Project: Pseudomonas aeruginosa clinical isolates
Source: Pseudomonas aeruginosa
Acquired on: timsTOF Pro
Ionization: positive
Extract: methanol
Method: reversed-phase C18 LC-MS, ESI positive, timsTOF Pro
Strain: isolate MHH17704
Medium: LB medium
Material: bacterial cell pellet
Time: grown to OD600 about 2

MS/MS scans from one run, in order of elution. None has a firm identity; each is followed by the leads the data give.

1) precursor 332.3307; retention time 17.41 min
[58.0643, 26] "C3H8N+",[91.0540, 100] "C7H7+",[92.0590, 17],[97.0689, 9]
[98.9833, 5],[101.0067, 5],[109.0999, 9],[175.0760, 7]
[186.0522, 5],[206.8804, 7],[208.9780, 7],[218.9555, 6]
[227.9514, 5],[240.2693, 25] "C16H34N+ (loss of C7H8)",[241.2764, 3],[284.1586, 9]
[300.1573, 9],[332.3337, 18] "precursor"
Tentatively Benzyl-dimethyl-tetradecylammonium, CCCCCCCCCCCCCC[N+](C)(C)Cc1ccccc1 or a related isomer (C23H42N, [M]+). This spectrum alone may not be enough to confirm it. Confidence 0.53.
Chance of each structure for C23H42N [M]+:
  Benzyl-dimethyl-tetradecylammonium, CCCCCCCCCCCCCC[N+](C)(C)Cc1ccccc1: 53%
  something else: 47%

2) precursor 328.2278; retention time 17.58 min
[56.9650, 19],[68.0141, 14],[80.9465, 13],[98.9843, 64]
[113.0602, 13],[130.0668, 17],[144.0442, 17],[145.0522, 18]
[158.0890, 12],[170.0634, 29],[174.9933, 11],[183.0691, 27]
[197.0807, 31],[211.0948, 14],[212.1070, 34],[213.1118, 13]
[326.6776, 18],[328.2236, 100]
Low-mass fragments fit 113.0602 C6H9O2+. Formula: undetermined. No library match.

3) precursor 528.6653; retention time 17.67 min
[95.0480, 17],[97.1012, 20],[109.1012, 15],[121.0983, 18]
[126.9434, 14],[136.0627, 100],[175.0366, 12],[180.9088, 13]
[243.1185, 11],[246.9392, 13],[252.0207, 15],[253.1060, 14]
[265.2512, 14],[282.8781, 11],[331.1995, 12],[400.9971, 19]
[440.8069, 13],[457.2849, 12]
Low-mass fragments fit 109.1012 C8H13+, 97.1012 C7H13+. Formula: undetermined. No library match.
